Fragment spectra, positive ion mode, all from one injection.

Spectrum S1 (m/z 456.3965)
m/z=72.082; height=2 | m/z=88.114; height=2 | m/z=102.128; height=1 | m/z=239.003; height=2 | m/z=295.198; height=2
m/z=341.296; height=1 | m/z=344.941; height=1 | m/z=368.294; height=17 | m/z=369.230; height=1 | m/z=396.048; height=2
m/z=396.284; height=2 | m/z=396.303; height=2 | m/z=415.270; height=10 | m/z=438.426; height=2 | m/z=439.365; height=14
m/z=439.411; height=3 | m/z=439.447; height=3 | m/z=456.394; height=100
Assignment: Best ion formula, uncertain: C29H50N3O+. This scan alone may not settle the call. RT 4.9 min.

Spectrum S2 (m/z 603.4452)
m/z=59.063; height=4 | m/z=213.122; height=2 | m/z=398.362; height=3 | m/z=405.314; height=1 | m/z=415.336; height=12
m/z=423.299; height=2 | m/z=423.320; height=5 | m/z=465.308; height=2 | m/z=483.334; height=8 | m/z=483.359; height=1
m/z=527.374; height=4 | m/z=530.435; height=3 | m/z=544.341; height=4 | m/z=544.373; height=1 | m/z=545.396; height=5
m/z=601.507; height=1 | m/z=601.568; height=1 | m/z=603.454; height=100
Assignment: Precursor loses C3H9N to 544.373. RT 4.0 min.

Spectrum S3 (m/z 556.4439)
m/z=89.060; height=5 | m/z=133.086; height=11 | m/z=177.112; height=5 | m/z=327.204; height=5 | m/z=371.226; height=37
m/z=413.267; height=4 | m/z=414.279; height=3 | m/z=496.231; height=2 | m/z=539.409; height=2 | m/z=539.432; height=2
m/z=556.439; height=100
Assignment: [M+NH4]+ of C28H58O9; a weak lead is Octaethylene glycol monododecyl ether, CCCCCCCCCCCCOCCOCCOCCOCCOCCOCCOCCOCCO or something close to it. Likely class: Organooxygen compounds. (p = 0.51). RT 4.4 min.
Possible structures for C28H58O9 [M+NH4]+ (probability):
Octaethylene glycol monododecyl ether, CCCCCCCCCCCCOCCOCCOCCOCCOCCOCCOCCOCCO (0.40)
other (0.60)
Peak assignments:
89.060 C4H9O2+
133.086 C6H13O3+
177.112 C8H17O4+
371.226 C16H35O9+ (loss of C12H27N)
556.439 precursor

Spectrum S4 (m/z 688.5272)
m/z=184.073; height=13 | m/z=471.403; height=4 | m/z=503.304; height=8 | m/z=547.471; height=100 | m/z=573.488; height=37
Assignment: Ranked ion formulas (unconfirmed): C38H75NO7P+, score 0.77; C45H70NO4+, score 0.18. The first would be C38H74NO7P as [M+H]+. Assuming C38H75NO7P+: fragments: 573.488 C37H65O4+, 547.471 C35H63O4+, 184.073 C5H15NO4P+. RT 5.5 min.

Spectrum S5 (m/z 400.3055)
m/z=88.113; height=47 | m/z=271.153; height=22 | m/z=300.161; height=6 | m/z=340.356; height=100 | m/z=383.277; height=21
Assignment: Best ion formula, uncertain: C22H42NO5+. The call may need more than this one scan. RT 3.1 min.

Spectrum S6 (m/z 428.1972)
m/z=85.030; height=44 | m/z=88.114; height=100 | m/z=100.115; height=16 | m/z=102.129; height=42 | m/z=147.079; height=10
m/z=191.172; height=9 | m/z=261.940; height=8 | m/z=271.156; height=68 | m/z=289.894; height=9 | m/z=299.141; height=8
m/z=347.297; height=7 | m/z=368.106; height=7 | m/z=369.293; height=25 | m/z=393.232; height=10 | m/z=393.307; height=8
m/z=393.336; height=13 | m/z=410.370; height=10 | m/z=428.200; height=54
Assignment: Fragments with one fitting formula: 102.129 C6H16N+, 85.030 C4H5O2+. RT 3.4 min.

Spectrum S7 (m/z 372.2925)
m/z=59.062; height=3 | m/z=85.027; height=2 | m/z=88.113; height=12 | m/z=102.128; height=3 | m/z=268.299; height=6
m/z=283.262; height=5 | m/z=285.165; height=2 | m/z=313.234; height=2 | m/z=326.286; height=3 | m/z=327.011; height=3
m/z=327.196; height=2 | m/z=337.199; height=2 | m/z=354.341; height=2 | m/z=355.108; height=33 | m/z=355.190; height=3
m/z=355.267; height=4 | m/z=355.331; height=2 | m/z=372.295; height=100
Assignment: Precursor loses NH3 to 355.267. Fragments with one fitting formula: 102.128 C6H16N+, 88.113 C5H14N+. RT 2.6 min.

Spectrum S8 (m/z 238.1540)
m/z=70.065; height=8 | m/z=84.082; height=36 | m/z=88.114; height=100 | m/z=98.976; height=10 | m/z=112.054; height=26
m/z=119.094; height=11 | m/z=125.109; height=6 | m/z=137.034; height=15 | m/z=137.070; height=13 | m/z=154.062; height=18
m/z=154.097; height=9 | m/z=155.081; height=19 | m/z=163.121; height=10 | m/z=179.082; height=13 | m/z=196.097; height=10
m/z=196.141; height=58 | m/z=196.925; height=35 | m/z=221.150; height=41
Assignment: Precursor loses C3H9N to 179.082. Fragments with one fitting formula: 125.109 C7H13N2+, 70.065 C4H8N+. RT 2.7 min.

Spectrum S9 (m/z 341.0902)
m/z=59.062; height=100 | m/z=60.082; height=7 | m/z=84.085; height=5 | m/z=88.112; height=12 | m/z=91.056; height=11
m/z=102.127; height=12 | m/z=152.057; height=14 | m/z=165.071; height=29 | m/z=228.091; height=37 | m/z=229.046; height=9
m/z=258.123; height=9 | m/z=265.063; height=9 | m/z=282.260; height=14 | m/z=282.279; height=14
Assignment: Fragments with one fitting formula: 102.127 C6H16N+, 88.112 C5H14N+. RT 2.7 min.

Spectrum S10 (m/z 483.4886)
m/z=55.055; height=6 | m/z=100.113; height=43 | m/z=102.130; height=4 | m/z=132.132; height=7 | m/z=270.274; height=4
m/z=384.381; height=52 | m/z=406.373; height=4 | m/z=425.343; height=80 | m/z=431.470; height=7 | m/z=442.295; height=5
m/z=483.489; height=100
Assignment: Fragments with one fitting formula: 100.113 C6H14N+, 55.055 C4H7+. RT 5.1 min.

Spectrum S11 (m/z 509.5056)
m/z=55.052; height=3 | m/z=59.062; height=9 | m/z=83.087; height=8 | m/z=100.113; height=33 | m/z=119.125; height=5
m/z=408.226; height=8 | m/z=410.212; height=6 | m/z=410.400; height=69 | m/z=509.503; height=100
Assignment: Fragments with one fitting formula: 100.113 C6H14N+, 83.087 C6H11+. Ranked ion formulas (unconfirmed): C32H65N2O2+, score 0.19. RT 5.2 min.

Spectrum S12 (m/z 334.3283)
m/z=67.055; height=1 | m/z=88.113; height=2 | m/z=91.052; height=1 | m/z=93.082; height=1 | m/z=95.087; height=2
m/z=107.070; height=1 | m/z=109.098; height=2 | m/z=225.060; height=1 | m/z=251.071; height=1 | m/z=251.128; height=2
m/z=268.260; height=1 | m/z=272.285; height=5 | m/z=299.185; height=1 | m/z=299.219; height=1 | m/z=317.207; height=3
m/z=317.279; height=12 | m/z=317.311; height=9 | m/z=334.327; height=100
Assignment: Fragments with one fitting formula: 107.070 C4H11O3+, 95.087 C7H11+, 88.113 C5H14N+, 67.055 C5H7+. RT 3.2 min.

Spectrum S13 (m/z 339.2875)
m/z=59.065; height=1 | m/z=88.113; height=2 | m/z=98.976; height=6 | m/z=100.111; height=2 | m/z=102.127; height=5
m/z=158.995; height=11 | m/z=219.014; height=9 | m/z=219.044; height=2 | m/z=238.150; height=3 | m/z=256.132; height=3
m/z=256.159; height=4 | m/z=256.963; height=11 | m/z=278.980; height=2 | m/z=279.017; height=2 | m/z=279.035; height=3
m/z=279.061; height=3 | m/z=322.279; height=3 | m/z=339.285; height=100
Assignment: Fragments with one fitting formula: 102.127 C6H16N+, 88.113 C5H14N+. RT 3.4 min.

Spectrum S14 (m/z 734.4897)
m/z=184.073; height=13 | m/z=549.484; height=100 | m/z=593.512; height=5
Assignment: Likely formula C38H72NO10P ([M+H]+, ion C38H73NO10P+). Likely class: Glycerophospholipids. (p = 0.84). RT 5.0 min.
Peak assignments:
184.073 C5H15NO4P+
593.512 C37H69O5+ (loss of CH4NO5P)

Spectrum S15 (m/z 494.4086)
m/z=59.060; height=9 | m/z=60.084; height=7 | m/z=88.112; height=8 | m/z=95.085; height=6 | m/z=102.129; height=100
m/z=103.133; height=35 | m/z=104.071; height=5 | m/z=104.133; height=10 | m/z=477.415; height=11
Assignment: Fragments with one fitting formula: 88.112 C5H14N+, 59.060 C2H7N2+. RT 4.7 min.

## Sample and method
Source: Mus musculus
Study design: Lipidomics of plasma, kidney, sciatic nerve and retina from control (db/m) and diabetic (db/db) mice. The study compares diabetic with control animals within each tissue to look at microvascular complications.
Sample: health: control; material: sciatic nerve; genotype: db/m; enos background: +/+
Dataset: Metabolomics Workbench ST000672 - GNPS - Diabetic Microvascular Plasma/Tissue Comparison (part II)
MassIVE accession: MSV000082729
